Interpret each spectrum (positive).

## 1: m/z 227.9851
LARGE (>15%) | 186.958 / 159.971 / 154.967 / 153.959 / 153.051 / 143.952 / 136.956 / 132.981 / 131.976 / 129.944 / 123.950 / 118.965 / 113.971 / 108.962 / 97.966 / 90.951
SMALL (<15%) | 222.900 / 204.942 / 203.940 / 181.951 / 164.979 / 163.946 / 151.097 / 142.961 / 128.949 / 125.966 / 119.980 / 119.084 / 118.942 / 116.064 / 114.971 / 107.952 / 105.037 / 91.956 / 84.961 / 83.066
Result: Reads as inorganic or metal-containing ion. (p = 0.65). tR 9.8 min.

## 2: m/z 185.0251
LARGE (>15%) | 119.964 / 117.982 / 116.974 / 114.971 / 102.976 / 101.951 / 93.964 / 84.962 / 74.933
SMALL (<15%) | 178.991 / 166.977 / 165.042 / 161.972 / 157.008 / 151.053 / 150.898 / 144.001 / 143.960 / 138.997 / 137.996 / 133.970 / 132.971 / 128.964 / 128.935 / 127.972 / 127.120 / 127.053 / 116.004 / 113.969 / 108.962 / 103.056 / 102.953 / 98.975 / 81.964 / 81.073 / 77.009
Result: Reads as inorganic or metal-containing ion. (p = 0.65). tR 9.3 min.

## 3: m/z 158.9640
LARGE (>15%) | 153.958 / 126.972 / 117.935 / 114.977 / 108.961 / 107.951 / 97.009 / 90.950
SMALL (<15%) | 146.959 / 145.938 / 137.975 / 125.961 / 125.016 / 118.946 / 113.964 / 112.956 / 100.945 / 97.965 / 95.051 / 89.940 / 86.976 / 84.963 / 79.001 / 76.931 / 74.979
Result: Reads as inorganic or metal-containing ion. (p = 0.80). tR 9.8 min.

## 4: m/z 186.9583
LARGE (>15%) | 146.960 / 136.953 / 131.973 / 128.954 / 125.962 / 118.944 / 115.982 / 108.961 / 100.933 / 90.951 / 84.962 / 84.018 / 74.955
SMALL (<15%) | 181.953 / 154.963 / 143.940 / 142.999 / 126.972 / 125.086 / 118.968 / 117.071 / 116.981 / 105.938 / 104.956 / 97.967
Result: Reads as inorganic or metal-containing ion. (p = 0.65). tR 9.9 min.

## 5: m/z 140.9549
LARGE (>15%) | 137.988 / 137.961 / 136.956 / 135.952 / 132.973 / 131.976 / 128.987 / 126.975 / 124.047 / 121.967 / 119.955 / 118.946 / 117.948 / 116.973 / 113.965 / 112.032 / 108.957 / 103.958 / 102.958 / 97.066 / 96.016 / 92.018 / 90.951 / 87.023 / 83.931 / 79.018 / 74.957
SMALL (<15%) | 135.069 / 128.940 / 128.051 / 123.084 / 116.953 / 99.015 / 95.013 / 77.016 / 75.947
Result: Reads as inorganic or metal-containing ion. (p = 0.65). tR 9.3 min.

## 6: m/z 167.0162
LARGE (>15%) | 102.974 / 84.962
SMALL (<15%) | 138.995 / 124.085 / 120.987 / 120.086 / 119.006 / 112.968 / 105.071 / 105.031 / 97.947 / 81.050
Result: Reads as inorganic or metal-containing ion. (p = 0.80). tR 9.7 min.

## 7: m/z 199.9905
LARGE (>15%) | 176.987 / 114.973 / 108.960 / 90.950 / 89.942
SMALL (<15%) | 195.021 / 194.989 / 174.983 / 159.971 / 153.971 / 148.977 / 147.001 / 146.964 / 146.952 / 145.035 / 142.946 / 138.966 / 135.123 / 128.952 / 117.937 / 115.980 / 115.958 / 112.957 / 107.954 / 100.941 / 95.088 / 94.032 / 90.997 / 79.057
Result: Reads as inorganic or metal-containing ion. (p = 0.65). tR 9.7 min.

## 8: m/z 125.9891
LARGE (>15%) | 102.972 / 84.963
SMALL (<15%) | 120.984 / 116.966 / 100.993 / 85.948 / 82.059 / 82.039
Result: Reads as inorganic or metal-containing ion. (p = 0.80). tR 9.2 min.

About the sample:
Source: Mus musculus
Acquired on: maXis
Sample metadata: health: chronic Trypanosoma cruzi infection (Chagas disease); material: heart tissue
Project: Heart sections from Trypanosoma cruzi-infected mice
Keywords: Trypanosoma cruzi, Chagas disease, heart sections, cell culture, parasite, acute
